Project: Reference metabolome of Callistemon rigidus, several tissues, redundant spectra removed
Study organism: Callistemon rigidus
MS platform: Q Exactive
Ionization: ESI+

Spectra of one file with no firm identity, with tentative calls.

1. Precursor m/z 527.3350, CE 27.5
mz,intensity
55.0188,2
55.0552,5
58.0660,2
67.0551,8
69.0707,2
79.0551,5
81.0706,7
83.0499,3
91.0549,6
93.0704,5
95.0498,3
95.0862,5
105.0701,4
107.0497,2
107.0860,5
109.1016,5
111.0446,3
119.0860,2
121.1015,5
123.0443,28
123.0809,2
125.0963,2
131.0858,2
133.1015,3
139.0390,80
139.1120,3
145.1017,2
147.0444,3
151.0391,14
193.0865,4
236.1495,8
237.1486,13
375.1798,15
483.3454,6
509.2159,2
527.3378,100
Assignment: Low-mass fragments fit 139.0390 C7H7O3+, 123.0443 C7H7O2+, 121.1015 C9H13+, 109.1016 C8H13+, 107.0860 C8H11+, 105.0701 C8H9+, 95.0862 C7H11+, 93.0704 C7H9+, 91.0549 C7H7+. Formula: undetermined. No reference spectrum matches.

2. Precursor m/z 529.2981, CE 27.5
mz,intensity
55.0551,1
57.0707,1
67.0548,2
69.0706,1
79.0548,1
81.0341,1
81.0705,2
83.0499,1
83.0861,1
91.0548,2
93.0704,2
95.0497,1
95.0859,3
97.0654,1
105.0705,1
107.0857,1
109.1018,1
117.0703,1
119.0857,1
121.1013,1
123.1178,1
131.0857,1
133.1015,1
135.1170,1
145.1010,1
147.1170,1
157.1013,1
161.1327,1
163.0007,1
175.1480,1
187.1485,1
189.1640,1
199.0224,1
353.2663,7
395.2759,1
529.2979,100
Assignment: Losses from the precursor: C6H8O6 to 353.2663. Low-mass fragments fit 161.1327 C12H17+, 157.1013 C12H13+, 147.1170 C11H15+, 145.1010 C11H13+, 135.1170 C10H15+, 133.1015 C10H13+, 131.0857 C10H11+, 121.1013 C9H13+, 119.0857 C9H11+, 117.0703 C9H9+, 109.1018 C8H13+, 107.0857 C8H11+, 105.0705 C8H9+, 97.0654 C6H9O+, 95.0859 C7H11+, 95.0497 C6H7O+, 93.0704 C7H9+, 91.0548 C7H7+, 83.0861 C6H11+, 81.0705 C6H9+, 81.0341 C5H5O+, 79.0548 C6H7+, 67.0548 C5H7+. Commonly read as 91.0548 (benzyl or tropylium), though other structures fit. Formula: undetermined. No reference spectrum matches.

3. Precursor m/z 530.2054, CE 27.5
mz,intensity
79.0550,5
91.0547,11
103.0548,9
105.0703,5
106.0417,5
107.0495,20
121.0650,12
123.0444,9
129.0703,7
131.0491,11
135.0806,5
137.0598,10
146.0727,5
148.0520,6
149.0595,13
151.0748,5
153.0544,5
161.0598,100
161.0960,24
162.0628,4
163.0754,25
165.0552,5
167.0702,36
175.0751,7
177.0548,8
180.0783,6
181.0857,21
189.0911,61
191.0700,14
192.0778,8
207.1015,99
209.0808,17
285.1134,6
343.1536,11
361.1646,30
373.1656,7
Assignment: Low-mass fragments fit 135.0806 C9H11O+, 129.0703 C10H9+, 123.0444 C7H7O2+, 121.0650 C8H9O+, 107.0495 C7H7O+, 105.0703 C8H9+, 103.0548 C8H7+, 91.0547 C7H7+. Formula candidates: C24H36NO10S+ (score 0.38, explains 100%). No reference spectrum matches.

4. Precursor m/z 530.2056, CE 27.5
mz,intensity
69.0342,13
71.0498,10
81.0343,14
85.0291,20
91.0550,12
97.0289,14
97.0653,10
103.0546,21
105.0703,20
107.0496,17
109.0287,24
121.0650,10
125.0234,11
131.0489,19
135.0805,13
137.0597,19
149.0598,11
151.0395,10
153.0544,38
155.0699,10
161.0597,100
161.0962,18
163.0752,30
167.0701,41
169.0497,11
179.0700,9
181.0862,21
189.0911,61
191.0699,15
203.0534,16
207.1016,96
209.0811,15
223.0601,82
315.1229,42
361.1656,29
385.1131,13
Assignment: Low-mass fragments fit 169.0497 C8H9O4+, 153.0544 C8H9O3+, 135.0805 C9H11O+, 125.0234 C6H5O3+, 121.0650 C8H9O+, 109.0287 C6H5O2+, 107.0496 C7H7O+, 105.0703 C8H9+, 103.0546 C8H7+, 97.0653 C6H9O+, 97.0289 C5H5O2+, 85.0291 C4H5O2+, 71.0498 C4H7O+, 69.0342 C4H5O+. Formula candidates: C24H36NO10S+ (score 0.37, explains 100%). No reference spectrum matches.

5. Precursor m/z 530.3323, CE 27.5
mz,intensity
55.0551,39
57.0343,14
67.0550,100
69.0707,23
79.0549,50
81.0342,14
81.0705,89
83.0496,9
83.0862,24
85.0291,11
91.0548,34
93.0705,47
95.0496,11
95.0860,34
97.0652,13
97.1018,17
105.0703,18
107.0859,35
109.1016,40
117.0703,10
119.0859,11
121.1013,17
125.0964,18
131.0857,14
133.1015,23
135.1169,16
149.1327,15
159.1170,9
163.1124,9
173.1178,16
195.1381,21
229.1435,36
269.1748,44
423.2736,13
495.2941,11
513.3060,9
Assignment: Likely formula C27H44O9 ([M+NH4]+, ion C27H48NO9+).
Fragment ions: 55.0551: C4H7+ | 57.0343: C3H5O+ | 67.0550: C5H7+ | 69.0707: C5H9+ | 79.0549: C6H7+ | 81.0342: C5H5O+ | 81.0705: C6H9+ | 83.0496: C5H7O+ | 83.0862: C6H11+ | 85.0291: C4H5O2+ | 91.0548: C7H7+ | 93.0705: C7H9+ | 95.0496: C6H7O+ | 95.0860: C7H11+ | 97.0652: C6H9O+ | 97.1018: C7H13+ | 105.0703: C8H9+ | 107.0859: C8H11+ | 109.1016: C8H13+ | 117.0703: C9H9+ | 119.0859: C9H11+ | 121.1013: C9H13+ | 125.0964: C8H13O+ | 131.0857: C10H11+ | 133.1015: C10H13+ | 135.1169: C10H15+ | 149.1327: C11H17+ | 159.1170: C12H15+ | 163.1124: C11H15O+ | 173.1178: C9H17O3+ | 195.1381: C12H19O2+ | 229.1435: C12H21O4+ | 269.1748: C15H25O4+ | 423.2736: C24H39O6+ | 495.2941: C27H43O8+ | 513.3060: C27H45O9+

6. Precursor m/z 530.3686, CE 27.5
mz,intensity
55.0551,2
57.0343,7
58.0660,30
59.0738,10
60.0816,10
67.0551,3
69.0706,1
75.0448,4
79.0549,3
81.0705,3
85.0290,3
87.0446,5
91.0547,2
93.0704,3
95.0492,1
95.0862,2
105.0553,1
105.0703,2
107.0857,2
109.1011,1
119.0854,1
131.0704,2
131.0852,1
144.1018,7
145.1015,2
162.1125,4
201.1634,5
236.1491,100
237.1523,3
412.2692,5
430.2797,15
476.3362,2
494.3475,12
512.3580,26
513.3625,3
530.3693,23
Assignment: Tentatively the lipid LDGTS 18:2;O2 (C28H51NO8, [M+H]+).
Fragment ions: 57.0343: C3H5O+ | 58.0660: C3H8N+ | 60.0816: C3H10N+ | 75.0448: C3H7O2+ | 87.0446: C4H7O2+ | 144.1018: C7H14NO2+ | 201.1634: C15H21+ | 236.1491: C10H22NO5+ | 412.2692: C22H38NO6+ | 430.2797: C22H40NO7+ | 494.3475: C28H48NO6+ | 512.3580: C28H50NO7+ | 530.3693: C28H52NO8+ (precursor)

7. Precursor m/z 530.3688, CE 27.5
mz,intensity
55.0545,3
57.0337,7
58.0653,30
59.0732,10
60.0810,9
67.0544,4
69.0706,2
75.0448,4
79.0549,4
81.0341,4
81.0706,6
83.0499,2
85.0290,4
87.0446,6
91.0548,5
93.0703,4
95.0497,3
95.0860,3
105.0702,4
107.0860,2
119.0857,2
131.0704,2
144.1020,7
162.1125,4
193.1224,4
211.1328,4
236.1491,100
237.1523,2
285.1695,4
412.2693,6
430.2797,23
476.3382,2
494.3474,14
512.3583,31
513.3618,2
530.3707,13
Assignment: Tentatively the lipid LDGTS 18:2;O2 (C28H51NO8, [M+H]+).
Fragment ions: 57.0337: C3H5O+ | 58.0653: C3H8N+ | 60.0810: C3H10N+ | 67.0544: C5H7+ | 75.0448: C3H7O2+ | 79.0549: C6H7+ | 81.0341: C5H5O+ | 81.0706: C6H9+ | 85.0290: C4H5O2+ | 87.0446: C4H7O2+ | 91.0548: C7H7+ | 144.1020: C7H14NO2+ | 162.1125: C7H16NO3+ | 211.1328: C12H19O3+ | 236.1491: C10H22NO5+ | 285.1695: C15H25O5+ | 412.2693: C22H38NO6+ | 430.2797: C22H40NO7+ | 494.3474: C28H48NO6+ | 512.3583: C28H50NO7+ | 530.3707: C28H52NO8+ (precursor)

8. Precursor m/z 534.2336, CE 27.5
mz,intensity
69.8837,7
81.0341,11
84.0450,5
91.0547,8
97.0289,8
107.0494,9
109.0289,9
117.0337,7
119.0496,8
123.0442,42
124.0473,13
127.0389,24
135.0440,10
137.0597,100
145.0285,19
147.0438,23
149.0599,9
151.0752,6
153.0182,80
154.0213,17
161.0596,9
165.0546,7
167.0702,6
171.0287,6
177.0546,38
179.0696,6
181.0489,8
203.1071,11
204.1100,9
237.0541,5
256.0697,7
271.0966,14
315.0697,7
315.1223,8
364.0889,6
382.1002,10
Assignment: Ion formula probably C27H36NO10+. This spectrum alone may not be enough to confirm it.
Fragment ions: 81.0341: C5H5O+ | 91.0547: C7H7+ | 97.0289: C5H5O2+ | 107.0494: C7H7O+ | 109.0289: C6H5O2+ | 117.0337: C8H5O+ | 119.0496: C8H7O+ | 123.0442: C7H7O2+ | 127.0389: C6H7O3+ | 135.0440: C8H7O2+ | 137.0597: C8H9O2+ | 145.0285: C9H5O2+ | 147.0438: C9H7O2+ | 149.0599: C9H9O2+ | 151.0752: C9H11O2+ | 153.0182: C7H5O4+ | 161.0596: C10H9O2+ | 165.0546: C9H9O3+ | 167.0702: C9H11O3+ | 171.0287: C7H7O5+ | 177.0546: C10H9O3+ | 179.0696: C10H11O3+ | 181.0489: C9H9O4+ | 203.1071: C13H15O2+ | 237.0541: C15H9O3+ | 271.0966: C16H15O4+ | 315.1223: C18H19O5+

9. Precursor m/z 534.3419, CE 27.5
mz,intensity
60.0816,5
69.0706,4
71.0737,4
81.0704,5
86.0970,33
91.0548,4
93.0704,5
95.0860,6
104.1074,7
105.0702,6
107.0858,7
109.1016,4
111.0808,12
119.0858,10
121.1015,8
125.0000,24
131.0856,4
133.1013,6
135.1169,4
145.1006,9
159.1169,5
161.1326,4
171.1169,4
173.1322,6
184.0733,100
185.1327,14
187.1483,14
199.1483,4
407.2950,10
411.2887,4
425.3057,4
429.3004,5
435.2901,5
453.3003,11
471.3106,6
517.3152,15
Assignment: Losses from the precursor: NH3 to 517.3152. Formula candidates: C30H48NO7+ (score 0.85, explains 86%). If C30H48NO7+: assigned ions: 517.3152 C30H45O7+, 471.3106 C29H43O5+, 453.3003 C29H41O4+, 435.2901 C29H39O3+, 429.3004 C27H41O4+, 425.3057 C28H41O3+, 407.2950 C28H39O2+, 187.1483 C14H19+, 185.1327 C14H17+, 173.1322 C13H17+, 161.1326 C12H17+, 159.1169 C12H15+, 145.1006 C11H13+, 133.1013 C10H13+, 131.0856 C10H11+, 121.1015 C9H13+, 119.0858 C9H11+, 111.0808 C7H11O+, 109.1016 C8H13+, 107.0858 C8H11+, 105.0702 C8H9+, 95.0860 C7H11+, 93.0704 C7H9+, 91.0548 C7H7+, 81.0704 C6H9+, 69.0706 C5H9+. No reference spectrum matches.

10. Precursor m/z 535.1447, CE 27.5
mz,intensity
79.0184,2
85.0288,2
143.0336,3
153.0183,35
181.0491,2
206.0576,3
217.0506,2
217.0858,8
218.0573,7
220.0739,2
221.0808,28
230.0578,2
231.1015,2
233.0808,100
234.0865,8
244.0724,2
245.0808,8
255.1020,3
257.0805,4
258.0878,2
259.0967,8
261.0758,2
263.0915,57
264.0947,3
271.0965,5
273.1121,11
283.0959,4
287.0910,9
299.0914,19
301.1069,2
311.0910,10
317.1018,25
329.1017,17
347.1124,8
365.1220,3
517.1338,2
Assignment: [M+H]+ of C25H26O13; a weak lead is CC(C)c1cc(=O)c2c(O)cc(O)c(C3OC(CO)C(O)C(O)C3OC(=O)c3cc(O)c(O)c(O)c3)c2o1 or something close to it. Class: Organooxygen compounds.
Fragment ions: 153.0183: C7H5O4+ | 217.0858: C13H13O3+ | 221.0808: C12H13O4+ | 233.0808: C13H13O4+ | 245.0808: C14H13O4+ | 259.0967: C15H15O4+ | 263.0915: C14H15O5+ | 271.0965: C16H15O4+ | 273.1121: C16H17O4+ | 287.0910: C16H15O5+ | 299.0914: C17H15O5+ | 311.0910: C18H15O5+ | 317.1018: C17H17O6+ | 329.1017: C18H17O6+ | 347.1124: C18H19O7+
Candidates for C25H26O13 [M+H]+, with the chance of each: CC(C)c1cc(=O)c2c(O)cc(O)c(C3OC(CO)C(O)C(O)C3OC(=O)c3cc(O)c(O)c(O)c3)c2o1 18% | CC(C)c1cc(=O)c2c(O)c(C3OC(CO)C(O)C(O)C3OC(=O)c3cc(O)c(O)c(O)c3)c(O)cc2o1 4% | not listed 78%

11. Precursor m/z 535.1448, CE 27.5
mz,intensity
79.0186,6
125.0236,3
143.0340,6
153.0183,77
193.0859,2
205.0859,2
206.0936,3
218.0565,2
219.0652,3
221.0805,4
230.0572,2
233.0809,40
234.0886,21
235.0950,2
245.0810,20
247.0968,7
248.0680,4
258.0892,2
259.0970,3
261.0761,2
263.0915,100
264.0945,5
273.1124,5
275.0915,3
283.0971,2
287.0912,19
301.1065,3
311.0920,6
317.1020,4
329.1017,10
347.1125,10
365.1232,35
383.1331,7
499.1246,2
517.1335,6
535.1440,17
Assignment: [M+H]+ of C25H26O13; a weak lead is CC(C)c1cc(=O)c2c(O)cc(O)c(C3OC(CO)C(O)C(O)C3OC(=O)c3cc(O)c(O)c(O)c3)c2o1 or something close to it. Class: Organooxygen compounds.
Fragment ions: 79.0186: C5H3O+ | 143.0340: C6H7O4+ | 153.0183: C7H5O4+ | 233.0809: C13H13O4+ | 234.0886: C13H14O4+• | 245.0810: C14H13O4+ | 247.0968: C14H15O4+ | 263.0915: C14H15O5+ | 273.1124: C16H17O4+ | 287.0912: C16H15O5+ | 311.0920: C18H15O5+ | 317.1020: C17H17O6+ | 329.1017: C18H17O6+ | 347.1125: C18H19O7+ | 365.1232: C18H21O8+ | 383.1331: C18H23O9+ | 517.1335: C25H25O12+ | 535.1440: C25H27O13+ (precursor)
Candidates for C25H26O13 [M+H]+, with the chance of each: CC(C)c1cc(=O)c2c(O)cc(O)c(C3OC(CO)C(O)C(O)C3OC(=O)c3cc(O)c(O)c(O)c3)c2o1 18% | CC(C)c1cc(=O)c2c(O)c(C3OC(CO)C(O)C(O)C3OC(=O)c3cc(O)c(O)c(O)c3)c(O)cc2o1 4% | not listed 78%

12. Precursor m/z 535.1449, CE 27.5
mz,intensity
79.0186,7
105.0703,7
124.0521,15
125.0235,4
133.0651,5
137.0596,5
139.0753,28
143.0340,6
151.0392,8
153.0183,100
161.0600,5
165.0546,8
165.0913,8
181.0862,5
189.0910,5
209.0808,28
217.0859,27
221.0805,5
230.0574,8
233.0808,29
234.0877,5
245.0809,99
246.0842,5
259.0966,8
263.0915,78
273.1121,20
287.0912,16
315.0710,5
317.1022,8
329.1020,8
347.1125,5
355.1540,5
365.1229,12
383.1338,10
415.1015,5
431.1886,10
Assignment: [M+H]+ of C25H26O13; a weak lead is CC(C)c1cc(=O)c2c(O)cc(O)c(C3OC(CO)C(O)C(O)C3OC(=O)c3cc(O)c(O)c(O)c3)c2o1 or something close to it. Class: Organooxygen compounds.
Fragment ions: 79.0186: C5H3O+ | 105.0703: C8H9+ | 124.0521: C7H8O2+• | 133.0651: C9H9O+ | 137.0596: C8H9O2+ | 139.0753: C8H11O2+ | 143.0340: C6H7O4+ | 151.0392: C8H7O3+ | 153.0183: C7H5O4+ | 161.0600: C10H9O2+ | 165.0546: C9H9O3+ | 165.0913: C10H13O2+ | 181.0862: C10H13O3+ | 189.0910: C12H13O2+ | 209.0808: C11H13O4+ | 217.0859: C13H13O3+ | 221.0805: C12H13O4+ | 233.0808: C13H13O4+ | 245.0809: C14H13O4+ | 259.0966: C15H15O4+ | 263.0915: C14H15O5+ | 273.1121: C16H17O4+ | 287.0912: C16H15O5+ | 315.0710: C13H15O9+ | 317.1022: C17H17O6+ | 329.1020: C18H17O6+ | 347.1125: C18H19O7+ | 355.1540: C21H23O5+ | 365.1229: C18H21O8+ | 383.1338: C18H23O9+ | 415.1015: C21H19O9+
Candidates for C25H26O13 [M+H]+, with the chance of each: CC(C)c1cc(=O)c2c(O)cc(O)c(C3OC(CO)C(O)C(O)C3OC(=O)c3cc(O)c(O)c(O)c3)c2o1 18% | CC(C)c1cc(=O)c2c(O)c(C3OC(CO)C(O)C(O)C3OC(=O)c3cc(O)c(O)c(O)c3)c(O)cc2o1 4% | not listed 78%

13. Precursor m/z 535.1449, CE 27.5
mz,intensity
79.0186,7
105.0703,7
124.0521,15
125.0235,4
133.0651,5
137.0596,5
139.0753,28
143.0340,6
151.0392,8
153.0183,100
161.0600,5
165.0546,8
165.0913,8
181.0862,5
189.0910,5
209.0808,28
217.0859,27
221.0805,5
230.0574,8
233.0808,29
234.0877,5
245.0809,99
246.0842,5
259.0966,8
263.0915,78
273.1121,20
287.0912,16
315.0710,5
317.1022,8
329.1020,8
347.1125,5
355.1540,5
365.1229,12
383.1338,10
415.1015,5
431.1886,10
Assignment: [M+H]+ of C25H26O13; a weak lead is CC(C)c1cc(=O)c2c(O)cc(O)c(C3OC(CO)C(O)C(O)C3OC(=O)c3cc(O)c(O)c(O)c3)c2o1 or something close to it. Class: Organooxygen compounds.
Fragment ions: 79.0186: C5H3O+ | 105.0703: C8H9+ | 124.0521: C7H8O2+• | 133.0651: C9H9O+ | 137.0596: C8H9O2+ | 139.0753: C8H11O2+ | 143.0340: C6H7O4+ | 151.0392: C8H7O3+ | 153.0183: C7H5O4+ | 161.0600: C10H9O2+ | 165.0546: C9H9O3+ | 165.0913: C10H13O2+ | 181.0862: C10H13O3+ | 189.0910: C12H13O2+ | 209.0808: C11H13O4+ | 217.0859: C13H13O3+ | 221.0805: C12H13O4+ | 233.0808: C13H13O4+ | 245.0809: C14H13O4+ | 259.0966: C15H15O4+ | 263.0915: C14H15O5+ | 273.1121: C16H17O4+ | 287.0912: C16H15O5+ | 315.0710: C13H15O9+ | 317.1022: C17H17O6+ | 329.1020: C18H17O6+ | 347.1125: C18H19O7+ | 355.1540: C21H23O5+ | 365.1229: C18H21O8+ | 383.1338: C18H23O9+ | 415.1015: C21H19O9+
Candidates for C25H26O13 [M+H]+, with the chance of each: CC(C)c1cc(=O)c2c(O)cc(O)c(C3OC(CO)C(O)C(O)C3OC(=O)c3cc(O)c(O)c(O)c3)c2o1 18% | CC(C)c1cc(=O)c2c(O)c(C3OC(CO)C(O)C(O)C3OC(=O)c3cc(O)c(O)c(O)c3)c(O)cc2o1 4% | not listed 78%

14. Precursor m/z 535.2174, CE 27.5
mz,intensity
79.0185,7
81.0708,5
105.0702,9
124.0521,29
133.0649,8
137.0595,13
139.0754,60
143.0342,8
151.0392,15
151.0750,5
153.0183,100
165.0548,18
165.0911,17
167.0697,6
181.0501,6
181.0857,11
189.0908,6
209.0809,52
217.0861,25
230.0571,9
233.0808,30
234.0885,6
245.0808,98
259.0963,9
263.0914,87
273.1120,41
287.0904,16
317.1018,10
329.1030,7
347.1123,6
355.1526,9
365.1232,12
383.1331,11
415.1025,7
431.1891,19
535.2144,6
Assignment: Likely formula C27H34O11 ([M+H]+, ion C27H35O11+).
Fragment ions: 79.0185: C5H3O+ | 81.0708: C6H9+ | 105.0702: C8H9+ | 124.0521: C7H8O2+• | 133.0649: C9H9O+ | 137.0595: C8H9O2+ | 139.0754: C8H11O2+ | 143.0342: C6H7O4+ | 151.0392: C8H7O3+ | 151.0750: C9H11O2+ | 153.0183: C7H5O4+ | 165.0548: C9H9O3+ | 165.0911: C10H13O2+ | 167.0697: C9H11O3+ | 181.0501: C9H9O4+ | 181.0857: C10H13O3+ | 189.0908: C12H13O2+ | 209.0809: C11H13O4+ | 217.0861: C13H13O3+ | 233.0808: C13H13O4+ | 245.0808: C14H13O4+ | 259.0963: C15H15O4+ | 263.0914: C14H15O5+ | 273.1120: C16H17O4+ | 317.1018: C17H17O6+ | 329.1030: C18H17O6+ | 347.1123: C18H19O7+ | 365.1232: C18H21O8+ | 383.1331: C18H23O9+ | 535.2144: C27H35O11+ (precursor)

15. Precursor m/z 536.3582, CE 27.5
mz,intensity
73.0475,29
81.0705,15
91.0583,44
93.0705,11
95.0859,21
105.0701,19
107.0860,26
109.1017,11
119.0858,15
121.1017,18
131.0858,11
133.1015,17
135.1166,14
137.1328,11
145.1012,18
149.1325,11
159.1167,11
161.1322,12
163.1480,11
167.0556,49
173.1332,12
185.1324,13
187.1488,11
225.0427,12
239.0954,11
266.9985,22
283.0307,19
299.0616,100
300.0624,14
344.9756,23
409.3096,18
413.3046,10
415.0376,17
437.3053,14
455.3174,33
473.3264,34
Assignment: Likely formula C30H46O7 ([M+NH4]+, ion C30H50NO7+).
Fragment ions: 81.0705: C6H9+ | 93.0705: C7H9+ | 95.0859: C7H11+ | 105.0701: C8H9+ | 107.0860: C8H11+ | 109.1017: C8H13+ | 119.0858: C9H11+ | 121.1017: C9H13+ | 131.0858: C10H11+ | 133.1015: C10H13+ | 135.1166: C10H15+ | 137.1328: C10H17+ | 145.1012: C11H13+ | 149.1325: C11H17+ | 159.1167: C12H15+ | 161.1322: C12H17+ | 163.1480: C12H19+ | 167.0556: C5H11O6+ | 173.1332: C13H17+ | 185.1324: C14H17+ | 187.1488: C14H19+ | 225.0427: C13H7NO3+• | 239.0954: C15H13NO2+• | 409.3096: C28H41O2+ | 413.3046: C27H41O3+ | 437.3053: C29H41O3+ | 455.3174: C29H43O4+ | 473.3264: C29H45O5+

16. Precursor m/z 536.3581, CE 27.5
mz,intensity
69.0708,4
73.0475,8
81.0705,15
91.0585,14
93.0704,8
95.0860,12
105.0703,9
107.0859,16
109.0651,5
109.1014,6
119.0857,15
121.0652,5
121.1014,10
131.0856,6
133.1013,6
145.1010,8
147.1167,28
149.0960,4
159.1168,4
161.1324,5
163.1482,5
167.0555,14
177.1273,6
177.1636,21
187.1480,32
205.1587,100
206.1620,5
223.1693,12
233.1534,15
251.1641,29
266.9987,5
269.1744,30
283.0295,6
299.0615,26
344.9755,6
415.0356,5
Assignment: Ion formula probably C30H50NO7+.
Fragment ions: 81.0705: C6H9+ | 93.0704: C7H9+ | 95.0860: C7H11+ | 105.0703: C8H9+ | 107.0859: C8H11+ | 109.0651: C7H9O+ | 109.1014: C8H13+ | 119.0857: C9H11+ | 121.0652: C8H9O+ | 121.1014: C9H13+ | 131.0856: C10H11+ | 133.1013: C10H13+ | 145.1010: C11H13+ | 147.1167: C11H15+ | 159.1168: C12H15+ | 161.1324: C12H17+ | 163.1482: C12H19+ | 167.0555: C5H11O6+ | 177.1273: C12H17O+ | 177.1636: C13H21+ | 187.1480: C14H19+ | 205.1587: C14H21O+ | 223.1693: C14H23O2+ | 233.1534: C15H21O2+ | 251.1641: C15H23O3+ | 269.1744: C15H25O4+
